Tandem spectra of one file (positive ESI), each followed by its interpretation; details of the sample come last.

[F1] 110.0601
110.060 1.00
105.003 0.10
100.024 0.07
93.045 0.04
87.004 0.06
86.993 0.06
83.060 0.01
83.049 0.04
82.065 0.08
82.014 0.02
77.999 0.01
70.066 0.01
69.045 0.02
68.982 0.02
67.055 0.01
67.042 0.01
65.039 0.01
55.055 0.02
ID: Tentative composition C6H8NO+. A better scan would help confirm this. RT = 4.4 min

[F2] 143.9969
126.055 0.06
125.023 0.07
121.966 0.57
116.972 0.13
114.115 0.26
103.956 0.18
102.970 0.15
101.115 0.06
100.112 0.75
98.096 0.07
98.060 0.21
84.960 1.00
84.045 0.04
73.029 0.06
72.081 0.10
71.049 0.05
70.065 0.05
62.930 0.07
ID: Reads as inorganic or metal-containing ion. A better scan would help confirm this. RT = 4.3 min

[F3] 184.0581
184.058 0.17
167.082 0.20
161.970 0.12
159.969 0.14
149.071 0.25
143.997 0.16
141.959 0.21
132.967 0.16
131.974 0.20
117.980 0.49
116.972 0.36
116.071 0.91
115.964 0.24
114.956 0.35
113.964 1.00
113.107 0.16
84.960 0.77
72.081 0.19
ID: Tentative composition C6H11NNaO4+. A better scan would help confirm this. Much of the strong signal is not assigned to this ion. RT = 4.4 min

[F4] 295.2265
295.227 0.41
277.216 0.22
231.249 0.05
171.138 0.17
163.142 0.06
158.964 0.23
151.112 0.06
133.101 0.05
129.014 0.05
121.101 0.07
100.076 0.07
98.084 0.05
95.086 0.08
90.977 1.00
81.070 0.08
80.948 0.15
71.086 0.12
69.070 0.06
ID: Ion C18H31O3+, likely [M+H]+ of C18H30O3; structure open. Much of the strong signal is not assigned to this ion. RT = 4.3 min

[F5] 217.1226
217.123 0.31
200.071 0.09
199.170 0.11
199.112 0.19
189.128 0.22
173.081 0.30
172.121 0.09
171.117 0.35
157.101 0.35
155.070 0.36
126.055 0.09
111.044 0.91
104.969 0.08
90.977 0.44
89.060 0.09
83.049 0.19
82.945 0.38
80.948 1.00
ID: Ion formula C14H17O2+; adduct and structure open. A better scan would help confirm this. RT = 4.2 min

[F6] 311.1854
311.185 0.12 "precursor"
299.209 0.07
255.123 0.18 "C13H19O5+ (loss of C4H8)"
238.116 0.23
237.112 1.00 "C13H17O4+ (loss of C4H10O)"
210.121 0.14
209.117 0.90 "C12H17O3+"
148.813 0.07
138.156 0.06
120.141 0.06
115.883 0.07
111.044 0.09 "C6H7O2+"
107.967 0.09
68.061 0.06
63.058 0.05
57.936 0.06
57.070 0.16 "C4H9+"
54.933 0.05
ID: Ion C17H27O5+, likely [M+H]+ of C17H26O5; structure open. A better scan would help confirm this. RT = 4.4 min

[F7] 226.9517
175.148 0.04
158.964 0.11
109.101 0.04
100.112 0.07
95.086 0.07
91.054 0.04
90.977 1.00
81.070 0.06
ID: Reads as salt cluster ion (C3H3O6Na4+). RT = 4.3 min

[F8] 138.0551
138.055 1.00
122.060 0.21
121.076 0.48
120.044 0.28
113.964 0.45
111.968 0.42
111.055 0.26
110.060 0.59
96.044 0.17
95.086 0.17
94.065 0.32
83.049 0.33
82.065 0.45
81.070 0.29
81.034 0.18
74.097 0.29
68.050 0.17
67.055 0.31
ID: Ion formula C7H8NO2+; adduct and structure open. RT = 4.0 min

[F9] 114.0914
114.091 1.00 "precursor"
98.096 0.03
97.065 0.03 "C6H9O+ (loss of NH3)"
96.081 0.16 "C6H10N+ (loss of H2O)"
96.045 0.04
86.060 0.05 "C4H8NO+ (loss of C2H4)"
85.076 0.04
80.035 0.03
79.054 0.06 "C6H7+ (loss of H2O + NH3)"
74.097 0.11
72.937 0.08
72.081 0.28 "C4H10N+ (loss of C2H2O)"
71.029 0.09
70.065 0.10 "C4H8N+ (loss of C2H4O)"
69.070 0.05 "C5H9+ (loss of CH3NO)"
69.045 0.03
68.050 0.04 "C4H6N+ (loss of C2H6O)"
55.055 0.05 "C4H7+ (loss of C2H5NO)"
ID: Ion C6H12NO+, likely [M+H]+ of C6H11NO; structure open. RT = 4.3 min.
Structure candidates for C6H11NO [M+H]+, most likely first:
8% 3-iminohexan-2-one, CCCC(=N)C(C)=O
5% 2-Acetylpyrrolidine, CC(=O)C1CCCN1
3% 5-iminohexan-2-one, CC(=N)CCC(C)=O
84% none of these

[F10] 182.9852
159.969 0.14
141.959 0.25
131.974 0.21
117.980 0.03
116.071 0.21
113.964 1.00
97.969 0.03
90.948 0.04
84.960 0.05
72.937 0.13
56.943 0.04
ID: Reads as inorganic or metal-containing ion. RT = 4.0 min

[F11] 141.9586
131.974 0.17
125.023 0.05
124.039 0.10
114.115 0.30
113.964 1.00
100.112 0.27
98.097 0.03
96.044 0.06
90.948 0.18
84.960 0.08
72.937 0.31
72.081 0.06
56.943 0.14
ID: Reads as inorganic or metal-containing ion. RT = 4.1 min

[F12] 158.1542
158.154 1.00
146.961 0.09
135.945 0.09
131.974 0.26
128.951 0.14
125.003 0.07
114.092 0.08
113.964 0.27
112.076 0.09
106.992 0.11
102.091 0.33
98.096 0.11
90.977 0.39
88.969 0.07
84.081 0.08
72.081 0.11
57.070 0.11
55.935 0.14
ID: Ion C9H20NO+, likely [M+H]+ of C9H19NO; structure open. RT = 4.2 min

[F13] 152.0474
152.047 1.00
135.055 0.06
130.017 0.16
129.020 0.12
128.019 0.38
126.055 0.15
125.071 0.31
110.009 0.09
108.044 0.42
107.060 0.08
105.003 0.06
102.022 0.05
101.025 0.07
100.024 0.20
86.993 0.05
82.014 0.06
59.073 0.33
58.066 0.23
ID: Ion formula C6H11KNO+; adduct and structure open. Another ion of the same compound would help confirm this. Much of the strong signal is not assigned to this ion. RT = 4.1 min

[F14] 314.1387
287.111 0.09
286.107 0.37 "C16H16NO4+ (loss of C2H4)"
284.212 0.05
269.101 0.26
268.097 1.00 "C16H14NO3+ (loss of C2H6O)"
231.088 0.05
195.977 0.04
182.223 0.04
170.173 0.04
162.069 0.04
157.051 0.04
154.055 0.04
143.124 0.05
109.101 0.09 "C8H13+"
83.086 0.06 "C6H11+"
75.900 0.04
68.045 0.04
64.978 0.06
ID: [M+H]+ of C18H19NO4, probably Coumarin 314, CCOC(=O)c1cc2cc3c4c(c2oc1=O)CCCN4CCC3. Class: Coumarins and derivatives. A better scan would help confirm this. RT = 4.5 min.
Structure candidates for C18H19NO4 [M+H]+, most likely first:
84% Coumarin 314, CCOC(=O)c1cc2cc3c4c(c2oc1=O)CCCN4CCC3
16% none of these

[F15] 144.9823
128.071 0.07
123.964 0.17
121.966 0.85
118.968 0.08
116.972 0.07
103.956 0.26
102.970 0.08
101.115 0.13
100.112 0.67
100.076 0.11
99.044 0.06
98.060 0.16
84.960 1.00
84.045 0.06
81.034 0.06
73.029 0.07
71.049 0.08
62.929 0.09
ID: Reads as inorganic or metal-containing ion. RT = 4.1 min

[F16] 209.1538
209.154 1.00 "precursor"
193.122 0.12 "C12H17O2+ (loss of CH4)"
160.069 0.04
153.091 0.08 "C9H13O2+ (loss of C4H8)"
149.096 0.04 "C10H13O+ (loss of C3H8O)"
149.060 0.06
142.072 0.05
123.080 0.05 "C8H11O+ (loss of C5H10O)"
110.973 0.04
109.101 0.04 "C8H13+"
84.960 0.05
80.948 0.15
67.055 0.04 "C5H7+"
59.050 0.05 "C3H7O+"
ID: Tentative composition C13H21O2+. RT = 4.4 min

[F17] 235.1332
235.133 0.90 "precursor"
219.113 0.07
218.111 0.09
217.122 0.10 "C14H17O2+ (loss of H2O)"
217.107 0.10
217.097 0.12
189.095 0.09
188.092 0.14
179.143 0.07 "C12H19O+ (loss of C2O2)"
179.070 0.69 "C10H11O3+ (loss of C4H8)"
175.112 0.06 "C12H15O+ (loss of C2H4O2)"
101.060 0.13 "C5H9O2+"
90.977 0.07
87.044 0.08 "C4H7O2+"
73.029 0.50 "C3H5O2+"
59.050 0.06 "C3H7O+"
58.074 0.07
57.070 1.00 "C4H9+"
ID: Ion C14H19O3+, likely [M+H]+ of C14H18O3; structure open. RT = 4.5 min.
Structure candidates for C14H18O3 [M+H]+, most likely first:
5% CC(C)(C)c1cc(C(=O)O)c(O)c2c1CCC2
5% CC(C)(C)c1cc2c(c(C(=O)O)c1O)CCC2
4% 7-tert-butyl-5,8-dihydroxy-3,4-dihydro-2H-naphthalen-1-one, CC(C)(C)c1cc(O)c2c(c1O)C(=O)CCC2
3% CC(C)(C)c1cc(C(=O)O)cc2c1OC2(C)C
83% none of these

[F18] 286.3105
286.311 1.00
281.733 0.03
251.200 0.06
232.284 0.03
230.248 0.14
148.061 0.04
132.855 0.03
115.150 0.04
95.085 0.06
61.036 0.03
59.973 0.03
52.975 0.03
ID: Tentative composition C18H40NO+. RT = 4.5 min

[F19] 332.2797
209.190 0.08
192.183 0.07
191.179 0.30
153.127 0.21 "C10H17O+"
149.132 0.12 "C11H17+"
136.120 0.12
135.117 1.00 "C10H15+"
121.101 0.25 "C9H13+"
119.086 0.06 "C9H11+"
109.101 0.26 "C8H13+"
107.086 0.28 "C8H11+"
97.065 0.11 "C6H9O+"
95.086 0.44 "C7H11+"
93.070 0.10 "C7H9+"
83.086 0.17 "C6H11+"
69.070 0.11 "C5H9+"
59.050 0.05 "C3H7O+"
57.070 0.08 "C4H9+"
ID: Ion C18H38NO4+, likely [M+NH4]+ of C18H34O4; structure open. RT = 4.6 min.
Structure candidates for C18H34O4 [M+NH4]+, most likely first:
29% CC(C)CC(C)(C#CC(C)(CC(C)C)OCCO)OCCO
71% none of these

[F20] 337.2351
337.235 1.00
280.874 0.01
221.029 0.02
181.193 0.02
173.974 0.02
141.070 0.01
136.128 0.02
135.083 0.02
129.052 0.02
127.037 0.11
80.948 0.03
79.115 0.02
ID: Ion C18H34NaO4+, likely [M+Na]+ of C18H34O4; structure open. RT = 4.6 min

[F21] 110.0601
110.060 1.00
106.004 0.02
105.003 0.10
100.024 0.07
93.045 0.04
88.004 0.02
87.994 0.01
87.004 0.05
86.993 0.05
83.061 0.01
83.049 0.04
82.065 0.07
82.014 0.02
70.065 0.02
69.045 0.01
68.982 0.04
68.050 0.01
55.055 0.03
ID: Tentative composition C6H8NO+. A better scan would help confirm this. RT = 4.1 min

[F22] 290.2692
290.269 1.00 "precursor"
243.251 0.05
242.248 0.32 "C15H32NO+ (loss of CH4O2)"
162.850 0.04
129.055 0.33
122.081 0.08 "C4H12NO3+"
111.117 0.04 "C8H15+"
90.977 0.08
74.060 0.07 "C3H8NO+"
71.086 0.04 "C5H11+"
70.945 0.03
56.050 0.04 "C3H6N+"
ID: Ion formula C16H36NO3+; adduct and structure open. RT = 4.1 min.
Structure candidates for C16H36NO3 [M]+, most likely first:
30% dodecyl-hydroxy-bis(2-hydroxyethyl)azanium, CCCCCCCCCCCC[N+](O)(CCO)CCO
3% CCCCCCCCCCCC[N+](CO)(CO)CCO (in silico)
67% none of these

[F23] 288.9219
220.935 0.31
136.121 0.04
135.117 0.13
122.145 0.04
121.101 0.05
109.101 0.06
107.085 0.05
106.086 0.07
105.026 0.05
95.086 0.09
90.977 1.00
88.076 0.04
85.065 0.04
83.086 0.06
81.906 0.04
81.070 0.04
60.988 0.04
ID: Reads as inorganic or metal-containing ion. A better scan would help confirm this. RT = 4.6 min

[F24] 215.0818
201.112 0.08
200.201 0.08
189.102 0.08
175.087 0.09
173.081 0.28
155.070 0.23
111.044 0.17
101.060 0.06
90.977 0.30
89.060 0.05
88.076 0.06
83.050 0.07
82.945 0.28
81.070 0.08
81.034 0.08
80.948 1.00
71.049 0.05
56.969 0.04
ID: Ion formula C12H11N2O2+; adduct and structure open. Another ion of the same compound would help confirm this. Much of the strong signal is not assigned to this ion. RT = 4.3 min

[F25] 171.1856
171.186 0.07 "precursor"
153.066 0.06
142.147 0.18
128.143 0.06 "C8H18N+ (loss of C2H5N)"
127.039 0.07
126.055 0.11
113.107 0.08 "C6H13N2+ (loss of C4H10)"
111.055 0.04
111.044 0.06
109.101 0.05
101.116 0.07
100.112 1.00 "C6H14N+ (loss of C4H9N)"
98.060 0.05
89.071 0.11
88.953 0.10
83.086 0.05 "C6H11+ (loss of C4H12N2)"
72.081 0.09 "C4H10N+ (loss of C6H13N)"
72.045 0.08
ID: Ion C10H23N2+, likely [M+H]+ of C10H22N2; structure open. RT = 4.1 min

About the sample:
Acquired on: Q Exactive
Method: no injection blank
Run type: blank
Keywords: Human milk, Breastmilk
